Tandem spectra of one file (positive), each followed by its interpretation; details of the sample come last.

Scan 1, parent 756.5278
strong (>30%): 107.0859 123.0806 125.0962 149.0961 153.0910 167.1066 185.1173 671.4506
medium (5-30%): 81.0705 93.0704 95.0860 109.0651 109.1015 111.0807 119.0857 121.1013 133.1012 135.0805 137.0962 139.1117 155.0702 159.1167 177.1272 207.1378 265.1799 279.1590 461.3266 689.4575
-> Likely formula C41H70O11 ([M+NH4]+, ion C41H74NO11+). Eluted at 14.8 min.
Peaks: 461.3266: C28H45O5+ | 279.1590: C16H23O4+ | 265.1799: C16H25O3+ | 207.1378: C13H19O2+ | 185.1173: C10H17O3+ | 177.1272: C12H17O+ | 167.1066: C10H15O2+ | 159.1167: C12H15+ | 155.0702: C8H11O3+ | 153.0910: C9H13O2+ | 149.0961: C10H13O+ | 139.1117: C9H15O+ | 137.0962: C9H13O+ | 135.0805: C9H11O+ | 133.1012: C10H13+ | 125.0962: C8H13O+ | 123.0806: C8H11O+ | 121.1013: C9H13+ | 119.0857: C9H11+ | 111.0807: C7H11O+ | 109.1015: C8H13+ | 109.0651: C7H9O+ | 107.0859: C8H11+ | 95.0860: C7H11+ | 93.0704: C7H9+ | 81.0705: C6H9+
Ranked candidates for C41H70O11 [M+NH4]+: COC1CC(CC2CCC(C)C(C(C)C(=O)O)O2)OC2(OC(C)(C3CCC(C)(C4OC(C5OC(CO)(OC)C(C)CC5C)CC4C)O3)CC2C)C1C, p=0.08 | COCC1(O)OC(C2CC(C)C(C3(C)CCC(C4(C)CC(C)C5(OC(CC6CCC(C)C(C(C)C(=O)O)O6)CC(OC)C5C)O4)O3)O2)C(C)CC1C, p=0.04 | COC(=O)C(C)C1OC(CC2CC(OC)C(C)C3(O2)OC(C)(C2CCC(C)(C4OC(C5OC(O)(CO)C(C)CC5C)CC4C)O2)CC3C)CCC1C (in silico), p=0.04 | COC1CC(CC(O)CCC(C)C=C(C)C(=O)O)OC2(OC(C)(C3CCC(C)(C4OC(C5OC(OC)(OC)C(C)CC5C)CC4C)O3)CC2C)C1C, p=0.04 | not listed, p=0.80

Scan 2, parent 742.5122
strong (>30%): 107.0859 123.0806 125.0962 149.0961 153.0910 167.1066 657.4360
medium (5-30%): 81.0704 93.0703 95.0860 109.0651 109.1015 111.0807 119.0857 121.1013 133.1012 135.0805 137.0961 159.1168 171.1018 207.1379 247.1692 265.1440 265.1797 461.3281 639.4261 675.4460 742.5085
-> Tentatively Nigericin, COC1CC(CC2CCC(C)C(C(C)C(=O)O)O2)OC2(OC(C)(C3CCC(C)(C4OC(C5OC(O)(CO)C(C)CC5C)CC4C)O3)CC2C)C1C (C40H68O11, [M+NH4]+). Eluted at 14.4 min.
Peaks: 742.5085: C40H72NO11+ (precursor) | 675.4460: C39H63O9+ | 657.4360: C39H61O8+ | 639.4261: C39H59O7+ | 461.3281: C28H45O5+ | 265.1797: C16H25O3+ | 265.1440: C15H21O4+ | 247.1692: C16H23O2+ | 207.1379: C13H19O2+ | 171.1018: C9H15O3+ | 167.1066: C10H15O2+ | 159.1168: C12H15+ | 153.0910: C9H13O2+ | 149.0961: C10H13O+ | 137.0961: C9H13O+ | 135.0805: C9H11O+ | 133.1012: C10H13+ | 125.0962: C8H13O+ | 123.0806: C8H11O+ | 121.1013: C9H13+ | 119.0857: C9H11+ | 111.0807: C7H11O+ | 109.1015: C8H13+ | 109.0651: C7H9O+ | 107.0859: C8H11+ | 95.0860: C7H11+ | 93.0703: C7H9+ | 81.0704: C6H9+
Ranked candidates for C40H68O11 [M+NH4]+: Nigericin, COC1CC(CC2CCC(C)C(C(C)C(=O)O)O2)OC2(OC(C)(C3CCC(C)(C4OC(C5OC(O)(CO)C(C)CC5C)CC4C)O3)CC2C)C1C, p=0.53 | Abierixin, COC1CC(CC(O)CCC(C)C=C(C)C(=O)O)OC2(OC(C)(C3CCC(C)(C4OC(C5OC(O)(CO)C(C)CC5C)CC4C)O3)CC2C)C1C, p=0.12 | CC1CC(C)C(O)(CO)OC1C1CC(C)C(C2(C)CCC(C3(C)CC(C)C4(OC(CC5CCC(C)C(C(C)C(=O)O)O5)CC(CO)C4C)O3)O2)O1, p=0.04 | not listed, p=0.31

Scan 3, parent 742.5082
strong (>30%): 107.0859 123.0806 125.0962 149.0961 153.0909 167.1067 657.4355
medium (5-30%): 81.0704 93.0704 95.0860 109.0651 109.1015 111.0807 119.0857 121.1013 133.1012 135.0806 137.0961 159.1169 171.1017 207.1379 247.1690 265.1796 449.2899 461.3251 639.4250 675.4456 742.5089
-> Tentatively Nigericin, COC1CC(CC2CCC(C)C(C(C)C(=O)O)O2)OC2(OC(C)(C3CCC(C)(C4OC(C5OC(O)(CO)C(C)CC5C)CC4C)O3)CC2C)C1C (C40H68O11, [M+NH4]+). Eluted at 14.7 min.
Peaks: 742.5089: C40H72NO11+ (precursor) | 657.4355: C39H61O8+ | 639.4250: C39H59O7+ | 449.2899: C26H41O6+ | 265.1796: C16H25O3+ | 247.1690: C16H23O2+ | 207.1379: C13H19O2+ | 171.1017: C9H15O3+ | 167.1067: C10H15O2+ | 159.1169: C12H15+ | 153.0909: C9H13O2+ | 149.0961: C10H13O+ | 137.0961: C9H13O+ | 135.0806: C9H11O+ | 133.1012: C10H13+ | 125.0962: C8H13O+ | 123.0806: C8H11O+ | 121.1013: C9H13+ | 119.0857: C9H11+ | 111.0807: C7H11O+ | 109.1015: C8H13+ | 109.0651: C7H9O+ | 107.0859: C8H11+ | 95.0860: C7H11+ | 93.0704: C7H9+ | 81.0704: C6H9+
Ranked candidates for C40H68O11 [M+NH4]+: Nigericin, COC1CC(CC2CCC(C)C(C(C)C(=O)O)O2)OC2(OC(C)(C3CCC(C)(C4OC(C5OC(O)(CO)C(C)CC5C)CC4C)O3)CC2C)C1C, p=0.53 | Abierixin, COC1CC(CC(O)CCC(C)C=C(C)C(=O)O)OC2(OC(C)(C3CCC(C)(C4OC(C5OC(O)(CO)C(C)CC5C)CC4C)O3)CC2C)C1C, p=0.12 | CC1CC(C)C(O)(CO)OC1C1CC(C)C(C2(C)CCC(C3(C)CC(C)C4(OC(CC5CCC(C)C(C(C)C(=O)O)O5)CC(CO)C4C)O3)O2)O1, p=0.04 | not listed, p=0.31

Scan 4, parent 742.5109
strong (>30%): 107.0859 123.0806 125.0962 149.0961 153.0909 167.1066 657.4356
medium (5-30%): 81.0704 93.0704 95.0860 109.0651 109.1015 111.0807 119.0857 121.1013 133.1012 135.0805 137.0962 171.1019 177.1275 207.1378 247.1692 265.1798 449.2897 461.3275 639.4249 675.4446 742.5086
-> Tentatively Nigericin, COC1CC(CC2CCC(C)C(C(C)C(=O)O)O2)OC2(OC(C)(C3CCC(C)(C4OC(C5OC(O)(CO)C(C)CC5C)CC4C)O3)CC2C)C1C (C40H68O11, [M+NH4]+). Eluted at 14.5 min.
Peaks: 742.5086: C40H72NO11+ (precursor) | 657.4356: C39H61O8+ | 639.4249: C39H59O7+ | 461.3275: C28H45O5+ | 449.2897: C26H41O6+ | 265.1798: C16H25O3+ | 247.1692: C16H23O2+ | 207.1378: C13H19O2+ | 177.1275: C12H17O+ | 171.1019: C9H15O3+ | 167.1066: C10H15O2+ | 153.0909: C9H13O2+ | 149.0961: C10H13O+ | 137.0962: C9H13O+ | 135.0805: C9H11O+ | 133.1012: C10H13+ | 125.0962: C8H13O+ | 123.0806: C8H11O+ | 121.1013: C9H13+ | 119.0857: C9H11+ | 111.0807: C7H11O+ | 109.1015: C8H13+ | 109.0651: C7H9O+ | 107.0859: C8H11+ | 95.0860: C7H11+ | 93.0704: C7H9+ | 81.0704: C6H9+
Ranked candidates for C40H68O11 [M+NH4]+: Nigericin, COC1CC(CC2CCC(C)C(C(C)C(=O)O)O2)OC2(OC(C)(C3CCC(C)(C4OC(C5OC(O)(CO)C(C)CC5C)CC4C)O3)CC2C)C1C, p=0.53 | Abierixin, COC1CC(CC(O)CCC(C)C=C(C)C(=O)O)OC2(OC(C)(C3CCC(C)(C4OC(C5OC(O)(CO)C(C)CC5C)CC4C)O3)CC2C)C1C, p=0.12 | CC1CC(C)C(O)(CO)OC1C1CC(C)C(C2(C)CCC(C3(C)CC(C)C4(OC(CC5CCC(C)C(C(C)C(=O)O)O5)CC(CO)C4C)O3)O2)O1, p=0.04 | not listed, p=0.31

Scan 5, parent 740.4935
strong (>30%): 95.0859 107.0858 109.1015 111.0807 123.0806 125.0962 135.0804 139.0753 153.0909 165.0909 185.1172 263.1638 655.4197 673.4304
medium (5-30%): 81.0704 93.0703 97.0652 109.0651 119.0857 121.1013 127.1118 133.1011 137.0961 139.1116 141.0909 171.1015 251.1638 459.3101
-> Likely formula C40H66O11 ([M+NH4]+, ion C40H70NO11+). Eluted at 14.9 min.
Peaks: 673.4304: C39H61O9+ | 655.4197: C39H59O8+ | 459.3101: C28H43O5+ | 263.1638: C16H23O3+ | 251.1638: C15H23O3+ | 185.1172: C10H17O3+ | 171.1015: C9H15O3+ | 165.0909: C10H13O2+ | 153.0909: C9H13O2+ | 141.0909: C8H13O2+ | 139.1116: C9H15O+ | 139.0753: C8H11O2+ | 137.0961: C9H13O+ | 135.0804: C9H11O+ | 133.1011: C10H13+ | 127.1118: C8H15O+ | 125.0962: C8H13O+ | 123.0806: C8H11O+ | 121.1013: C9H13+ | 119.0857: C9H11+ | 111.0807: C7H11O+ | 109.1015: C8H13+ | 109.0651: C7H9O+ | 107.0858: C8H11+ | 97.0652: C6H9O+ | 95.0859: C7H11+ | 93.0703: C7H9+ | 81.0704: C6H9+

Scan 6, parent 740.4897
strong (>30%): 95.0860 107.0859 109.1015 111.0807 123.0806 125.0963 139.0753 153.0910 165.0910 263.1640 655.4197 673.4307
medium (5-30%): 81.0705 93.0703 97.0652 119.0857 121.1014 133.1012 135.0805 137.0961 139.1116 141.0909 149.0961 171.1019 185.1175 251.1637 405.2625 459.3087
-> Low-mass fragments fit 171.1019 C9H15O3+, 149.0961 C10H13O+, 141.0909 C8H13O2+, 139.1116 C9H15O+, 137.0961 C9H13O+, 135.0805 C9H11O+, 133.1012 C10H13+, 125.0963 C8H13O+, 123.0806 C8H11O+, 121.1014 C9H13+, 119.0857 C9H11+, 111.0807 C7H11O+, 109.1015 C8H13+, 107.0859 C8H11+, 97.0652 C6H9O+, 95.0860 C7H11+, 93.0703 C7H9+, 81.0705 C6H9+. No formula scored well. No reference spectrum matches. Eluted at 14.5 min.

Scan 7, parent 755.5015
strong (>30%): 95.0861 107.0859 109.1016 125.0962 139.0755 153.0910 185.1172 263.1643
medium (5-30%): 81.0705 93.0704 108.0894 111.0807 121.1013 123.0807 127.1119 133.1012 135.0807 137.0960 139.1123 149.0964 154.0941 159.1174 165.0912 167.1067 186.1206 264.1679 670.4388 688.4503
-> Low-mass fragments fit 159.1174 C12H15+, 149.0964 C10H13O+, 139.1123 C9H15O+, 137.0960 C9H13O+, 135.0807 C9H11O+, 133.1012 C10H13+, 127.1119 C8H15O+, 125.0962 C8H13O+, 123.0807 C8H11O+, 121.1013 C9H13+, 111.0807 C7H11O+, 109.1016 C8H13+, 107.0859 C8H11+, 95.0861 C7H11+, 93.0704 C7H9+, 81.0705 C6H9+. No formula scored well. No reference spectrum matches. Eluted at 15.0 min.

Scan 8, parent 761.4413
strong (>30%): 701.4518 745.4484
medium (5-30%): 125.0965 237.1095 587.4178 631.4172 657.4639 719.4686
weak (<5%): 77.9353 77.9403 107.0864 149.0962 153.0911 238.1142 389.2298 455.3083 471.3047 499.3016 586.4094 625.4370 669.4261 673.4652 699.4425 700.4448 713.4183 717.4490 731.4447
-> Ion formula probably C40H66NaO12+. Another ion of the same compound would help confirm this. Eluted at 14.4 min.

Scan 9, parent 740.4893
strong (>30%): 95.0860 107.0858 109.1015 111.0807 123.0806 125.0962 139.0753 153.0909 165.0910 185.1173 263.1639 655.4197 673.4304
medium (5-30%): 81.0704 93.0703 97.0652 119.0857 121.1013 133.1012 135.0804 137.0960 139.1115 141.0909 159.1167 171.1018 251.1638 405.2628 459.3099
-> Low-mass fragments fit 171.1018 C9H15O3+, 159.1167 C12H15+, 141.0909 C8H13O2+, 139.1115 C9H15O+, 137.0960 C9H13O+, 135.0804 C9H11O+, 133.1012 C10H13+, 125.0962 C8H13O+, 123.0806 C8H11O+, 121.1013 C9H13+, 119.0857 C9H11+, 111.0807 C7H11O+, 109.1015 C8H13+, 107.0858 C8H11+, 97.0652 C6H9O+, 95.0860 C7H11+, 93.0703 C7H9+, 81.0704 C6H9+. Ranked ion formulas (unconfirmed): C47H66NO6+ 0.34. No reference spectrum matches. Eluted at 14.9 min.

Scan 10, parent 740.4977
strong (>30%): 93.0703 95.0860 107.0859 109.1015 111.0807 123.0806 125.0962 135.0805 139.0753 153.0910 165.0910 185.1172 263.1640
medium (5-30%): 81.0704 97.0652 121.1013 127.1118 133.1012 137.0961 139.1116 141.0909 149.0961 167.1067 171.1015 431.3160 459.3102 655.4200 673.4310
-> Likely formula C40H66O11 ([M+NH4]+, ion C40H70NO11+). Eluted at 14.9 min.
Peaks: 673.4310: C39H61O9+ | 655.4200: C39H59O8+ | 459.3102: C28H43O5+ | 431.3160: C27H43O4+ | 263.1640: C16H23O3+ | 185.1172: C10H17O3+ | 171.1015: C9H15O3+ | 167.1067: C10H15O2+ | 165.0910: C10H13O2+ | 153.0910: C9H13O2+ | 149.0961: C10H13O+ | 141.0909: C8H13O2+ | 139.1116: C9H15O+ | 139.0753: C8H11O2+ | 137.0961: C9H13O+ | 135.0805: C9H11O+ | 133.1012: C10H13+ | 127.1118: C8H15O+ | 125.0962: C8H13O+ | 123.0806: C8H11O+ | 121.1013: C9H13+ | 111.0807: C7H11O+ | 109.1015: C8H13+ | 107.0859: C8H11+ | 97.0652: C6H9O+ | 95.0860: C7H11+ | 93.0703: C7H9+ | 81.0704: C6H9+

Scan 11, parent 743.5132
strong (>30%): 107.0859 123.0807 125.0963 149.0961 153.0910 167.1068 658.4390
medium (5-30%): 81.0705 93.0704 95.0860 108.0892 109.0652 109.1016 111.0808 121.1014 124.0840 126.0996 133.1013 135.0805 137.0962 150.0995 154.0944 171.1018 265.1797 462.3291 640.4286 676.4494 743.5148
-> Low-mass fragments fit 171.1018 C9H15O3+, 149.0961 C10H13O+, 137.0962 C9H13O+, 135.0805 C9H11O+, 133.1013 C10H13+, 125.0963 C8H13O+, 123.0807 C8H11O+, 121.1014 C9H13+, 111.0808 C7H11O+, 109.1016 C8H13+, 109.0652 C7H9O+, 107.0859 C8H11+, 95.0860 C7H11+, 93.0704 C7H9+, 81.0705 C6H9+. No formula scored well. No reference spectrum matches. Eluted at 14.9 min.

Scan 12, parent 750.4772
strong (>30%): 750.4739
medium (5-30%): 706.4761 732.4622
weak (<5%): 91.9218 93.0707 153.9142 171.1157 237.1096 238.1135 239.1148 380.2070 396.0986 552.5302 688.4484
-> The ion is C39H69NNaO11+. Another ion of the same compound would help confirm this. Eluted at 14.8 min.

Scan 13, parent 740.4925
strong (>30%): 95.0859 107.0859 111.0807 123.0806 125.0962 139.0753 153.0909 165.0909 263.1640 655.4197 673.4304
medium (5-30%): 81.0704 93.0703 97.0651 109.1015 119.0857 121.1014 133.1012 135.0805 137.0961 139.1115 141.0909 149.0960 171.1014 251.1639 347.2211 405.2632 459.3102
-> Likely formula C40H66O11 ([M+NH4]+, ion C40H70NO11+). Eluted at 15.0 min.
Peaks: 673.4304: C39H61O9+ | 655.4197: C39H59O8+ | 459.3102: C28H43O5+ | 405.2632: C24H37O5+ | 263.1640: C16H23O3+ | 251.1639: C15H23O3+ | 171.1014: C9H15O3+ | 165.0909: C10H13O2+ | 153.0909: C9H13O2+ | 149.0960: C10H13O+ | 141.0909: C8H13O2+ | 139.1115: C9H15O+ | 139.0753: C8H11O2+ | 137.0961: C9H13O+ | 135.0805: C9H11O+ | 133.1012: C10H13+ | 125.0962: C8H13O+ | 123.0806: C8H11O+ | 121.1014: C9H13+ | 119.0857: C9H11+ | 111.0807: C7H11O+ | 109.1015: C8H13+ | 107.0859: C8H11+ | 97.0651: C6H9O+ | 95.0859: C7H11+ | 93.0703: C7H9+ | 81.0704: C6H9+

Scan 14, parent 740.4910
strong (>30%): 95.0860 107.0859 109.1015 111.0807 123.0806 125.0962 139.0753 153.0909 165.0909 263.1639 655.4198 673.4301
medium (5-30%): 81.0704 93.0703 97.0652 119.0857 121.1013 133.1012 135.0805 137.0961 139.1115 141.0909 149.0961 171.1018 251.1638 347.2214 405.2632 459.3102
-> Likely formula C40H66O11 ([M+NH4]+, ion C40H70NO11+). Eluted at 15.0 min.
Peaks: 673.4301: C39H61O9+ | 655.4198: C39H59O8+ | 459.3102: C28H43O5+ | 405.2632: C24H37O5+ | 347.2214: C21H31O4+ | 263.1639: C16H23O3+ | 251.1638: C15H23O3+ | 171.1018: C9H15O3+ | 165.0909: C10H13O2+ | 153.0909: C9H13O2+ | 149.0961: C10H13O+ | 141.0909: C8H13O2+ | 139.1115: C9H15O+ | 139.0753: C8H11O2+ | 137.0961: C9H13O+ | 135.0805: C9H11O+ | 133.1012: C10H13+ | 125.0962: C8H13O+ | 123.0806: C8H11O+ | 121.1013: C9H13+ | 119.0857: C9H11+ | 111.0807: C7H11O+ | 109.1015: C8H13+ | 107.0859: C8H11+ | 97.0652: C6H9O+ | 95.0860: C7H11+ | 93.0703: C7H9+ | 81.0704: C6H9+

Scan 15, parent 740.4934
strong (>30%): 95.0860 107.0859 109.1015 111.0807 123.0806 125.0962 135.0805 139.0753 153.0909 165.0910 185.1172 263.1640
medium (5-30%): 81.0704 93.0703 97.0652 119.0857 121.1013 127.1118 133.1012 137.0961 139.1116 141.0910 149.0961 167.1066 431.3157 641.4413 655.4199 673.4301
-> Likely formula C40H66O11 ([M+NH4]+, ion C40H70NO11+). Eluted at 14.9 min.
Peaks: 673.4301: C39H61O9+ | 655.4199: C39H59O8+ | 641.4413: C39H61O7+ | 431.3157: C27H43O4+ | 263.1640: C16H23O3+ | 185.1172: C10H17O3+ | 167.1066: C10H15O2+ | 165.0910: C10H13O2+ | 153.0909: C9H13O2+ | 149.0961: C10H13O+ | 141.0910: C8H13O2+ | 139.1116: C9H15O+ | 139.0753: C8H11O2+ | 137.0961: C9H13O+ | 135.0805: C9H11O+ | 133.1012: C10H13+ | 127.1118: C8H15O+ | 125.0962: C8H13O+ | 123.0806: C8H11O+ | 121.1013: C9H13+ | 119.0857: C9H11+ | 111.0807: C7H11O+ | 109.1015: C8H13+ | 107.0859: C8H11+ | 97.0652: C6H9O+ | 95.0860: C7H11+ | 93.0703: C7H9+ | 81.0704: C6H9+

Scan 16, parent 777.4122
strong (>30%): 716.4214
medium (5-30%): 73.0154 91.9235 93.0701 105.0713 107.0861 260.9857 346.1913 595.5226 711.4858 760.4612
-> Low-mass fragments fit 107.0861 C8H11+, 93.0701 C7H9+. No formula scored well. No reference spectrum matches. Eluted at 14.5 min.

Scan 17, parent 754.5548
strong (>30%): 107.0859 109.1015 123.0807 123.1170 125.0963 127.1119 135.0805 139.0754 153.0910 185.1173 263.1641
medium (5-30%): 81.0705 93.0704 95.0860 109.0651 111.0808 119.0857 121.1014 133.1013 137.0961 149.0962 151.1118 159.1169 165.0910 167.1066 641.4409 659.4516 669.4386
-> Low-mass fragments fit 159.1169 C12H15+, 151.1118 C10H15O+, 149.0962 C10H13O+, 137.0961 C9H13O+, 135.0805 C9H11O+, 133.1013 C10H13+, 127.1119 C8H15O+, 125.0963 C8H13O+, 123.1170 C9H15+, 123.0807 C8H11O+, 121.1014 C9H13+, 119.0857 C9H11+, 111.0808 C7H11O+, 109.1015 C8H13+, 109.0651 C7H9O+, 107.0859 C8H11+, 95.0860 C7H11+, 93.0704 C7H9+, 81.0705 C6H9+. No formula scored well. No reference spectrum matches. Eluted at 14.7 min.

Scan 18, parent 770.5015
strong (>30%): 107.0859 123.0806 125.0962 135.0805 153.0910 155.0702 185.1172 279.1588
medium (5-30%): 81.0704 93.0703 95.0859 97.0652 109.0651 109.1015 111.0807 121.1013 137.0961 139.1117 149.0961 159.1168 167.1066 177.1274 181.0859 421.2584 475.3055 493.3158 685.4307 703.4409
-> Low-mass fragments fit 159.1168 C12H15+, 155.0702 C8H11O3+, 149.0961 C10H13O+, 139.1117 C9H15O+, 137.0961 C9H13O+, 135.0805 C9H11O+, 125.0962 C8H13O+, 123.0806 C8H11O+, 121.1013 C9H13+, 111.0807 C7H11O+, 109.1015 C8H13+, 109.0651 C7H9O+, 107.0859 C8H11+, 97.0652 C6H9O+, 95.0859 C7H11+, 93.0703 C7H9+, 81.0704 C6H9+. No formula scored well. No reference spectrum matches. Eluted at 14.8 min.

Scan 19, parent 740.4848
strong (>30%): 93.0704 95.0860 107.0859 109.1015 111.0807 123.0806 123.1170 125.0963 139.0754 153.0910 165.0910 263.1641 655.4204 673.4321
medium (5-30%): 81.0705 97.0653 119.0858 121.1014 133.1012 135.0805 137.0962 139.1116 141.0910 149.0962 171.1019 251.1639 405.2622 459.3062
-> Low-mass fragments fit 171.1019 C9H15O3+, 149.0962 C10H13O+, 141.0910 C8H13O2+, 139.1116 C9H15O+, 137.0962 C9H13O+, 135.0805 C9H11O+, 133.1012 C10H13+, 125.0963 C8H13O+, 123.1170 C9H15+, 123.0806 C8H11O+, 121.1014 C9H13+, 119.0858 C9H11+, 111.0807 C7H11O+, 109.1015 C8H13+, 107.0859 C8H11+, 97.0653 C6H9O+, 95.0860 C7H11+, 93.0704 C7H9+, 81.0705 C6H9+. Ranked ion formulas (unconfirmed): C40H71NO9P+ 0.41; C42H66N3O8+ 0.16. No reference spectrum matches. Eluted at 14.7 min.

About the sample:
Instrument: Q Exactive
Run details: run type: medium control; extract: ethyl acetate; medium: modified MYM agar
Dataset: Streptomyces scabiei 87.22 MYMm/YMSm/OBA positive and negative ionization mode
Tags: plant pathogen Streptomyces scabiei
